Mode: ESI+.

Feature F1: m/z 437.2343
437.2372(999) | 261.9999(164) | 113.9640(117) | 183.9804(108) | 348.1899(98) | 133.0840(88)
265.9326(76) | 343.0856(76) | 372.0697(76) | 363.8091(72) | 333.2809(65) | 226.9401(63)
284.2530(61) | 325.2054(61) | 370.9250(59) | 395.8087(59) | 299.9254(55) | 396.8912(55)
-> Ion formula probably C18H38NaO10+. This ion alone may not settle the call. Retention time: 1.2 min.

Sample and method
Source: Homo sapiens
Acquired on: maXis
Material: feces (swab extract)
Extract: 90% ethanol
Method: RP C18 LC-MS/MS positive, maXis qTOF
Title: AMG 500 antibiotics 09222016
Accession: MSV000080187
